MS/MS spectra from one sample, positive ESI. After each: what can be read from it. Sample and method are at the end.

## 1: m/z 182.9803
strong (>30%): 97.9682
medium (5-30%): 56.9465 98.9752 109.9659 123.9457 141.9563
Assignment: Likely inorganic or metal-containing ion. RT = 2092 s

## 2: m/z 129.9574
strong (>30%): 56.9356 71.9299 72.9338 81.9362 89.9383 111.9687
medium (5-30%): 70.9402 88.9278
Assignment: Likely inorganic or metal-containing ion. This scan alone may not settle the call. RT = 2099 s

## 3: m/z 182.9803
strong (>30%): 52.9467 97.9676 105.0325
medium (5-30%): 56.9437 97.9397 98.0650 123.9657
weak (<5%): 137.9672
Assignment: Likely inorganic or metal-containing ion. This scan alone may not settle the call. RT = 2126 s

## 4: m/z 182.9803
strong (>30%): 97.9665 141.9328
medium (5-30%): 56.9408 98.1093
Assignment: Likely inorganic or metal-containing ion. RT = 2149 s

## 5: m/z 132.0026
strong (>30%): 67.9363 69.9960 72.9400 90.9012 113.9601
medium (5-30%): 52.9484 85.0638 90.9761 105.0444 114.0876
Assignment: Likely inorganic or metal-containing ion. This scan alone may not settle the call. RT = 2159 s

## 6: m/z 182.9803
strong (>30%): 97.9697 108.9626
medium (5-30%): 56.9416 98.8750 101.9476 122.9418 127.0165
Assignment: Likely inorganic or metal-containing ion. RT = 2183 s

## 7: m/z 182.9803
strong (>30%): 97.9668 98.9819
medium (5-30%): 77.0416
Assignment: Likely inorganic or metal-containing ion. This scan alone may not settle the call. RT = 2200 s

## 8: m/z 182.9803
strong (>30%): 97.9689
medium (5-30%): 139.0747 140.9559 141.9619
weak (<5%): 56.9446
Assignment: Likely inorganic or metal-containing ion. This scan alone may not settle the call. RT = 2254 s

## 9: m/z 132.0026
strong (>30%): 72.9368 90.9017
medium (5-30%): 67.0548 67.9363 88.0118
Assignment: Likely inorganic or metal-containing ion. RT = 2265 s

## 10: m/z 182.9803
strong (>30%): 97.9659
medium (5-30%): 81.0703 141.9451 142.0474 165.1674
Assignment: Likely inorganic or metal-containing ion. This scan alone may not settle the call. RT = 2310 s

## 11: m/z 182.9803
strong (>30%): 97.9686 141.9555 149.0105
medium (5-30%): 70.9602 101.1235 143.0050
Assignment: Likely inorganic or metal-containing ion. This scan alone may not settle the call. RT = 2360 s

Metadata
Species: Streptomyces sp.
Acquired on: 6530A Q-TOF LC/MS
Latitude and longitude as deposited: 18.06 N, 89.48 W
Strain: KL118A
Project: Mexican Actinobacterial Isolates
Keywords: Streptomyces, Nocardia, Natural products
